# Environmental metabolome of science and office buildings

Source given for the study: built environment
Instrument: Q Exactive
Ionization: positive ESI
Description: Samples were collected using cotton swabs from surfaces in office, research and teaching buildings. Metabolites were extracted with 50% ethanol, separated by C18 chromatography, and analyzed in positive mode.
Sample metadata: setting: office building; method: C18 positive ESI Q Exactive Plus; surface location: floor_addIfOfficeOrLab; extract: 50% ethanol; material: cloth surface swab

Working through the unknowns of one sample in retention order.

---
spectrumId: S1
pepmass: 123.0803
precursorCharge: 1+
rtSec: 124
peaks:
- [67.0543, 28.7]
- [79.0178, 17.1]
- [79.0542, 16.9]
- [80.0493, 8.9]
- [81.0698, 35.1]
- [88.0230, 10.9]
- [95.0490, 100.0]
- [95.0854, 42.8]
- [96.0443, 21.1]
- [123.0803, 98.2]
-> Likely formula C8H10O ([M+H]+, ion C8H11O+).
Candidates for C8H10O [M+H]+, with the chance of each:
0.06 4-Ethylphenol, CCc1ccc(O)cc1
0.03 2-Phenylethanol, OCCc1ccccc1
0.03 2-Ethylphenol, CCc1ccccc1O
0.88 other
Peak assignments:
67.0543 C5H7+ (C3H4O lost)
79.0178 C5H3O+ (C3H8 lost)
79.0542 C6H7+ (C2H4O lost)
81.0698 C6H9+ (C2H2O lost)
95.0490 C6H7O+ (C2H4 lost)
95.0854 C7H11+ (CO lost)
123.0803 C8H11O+ precursor

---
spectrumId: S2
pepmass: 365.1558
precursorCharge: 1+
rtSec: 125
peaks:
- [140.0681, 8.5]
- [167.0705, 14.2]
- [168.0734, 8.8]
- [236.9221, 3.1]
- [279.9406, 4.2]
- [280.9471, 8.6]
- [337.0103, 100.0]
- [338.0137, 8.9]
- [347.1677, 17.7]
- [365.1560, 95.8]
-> Ion formula probably C14H30KO8+. This ion alone may not settle the call.

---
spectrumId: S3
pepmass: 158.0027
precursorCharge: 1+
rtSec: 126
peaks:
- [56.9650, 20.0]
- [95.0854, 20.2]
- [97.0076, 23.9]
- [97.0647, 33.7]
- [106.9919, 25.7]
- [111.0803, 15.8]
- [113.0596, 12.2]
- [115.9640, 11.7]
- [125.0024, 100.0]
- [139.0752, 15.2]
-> Unknown.
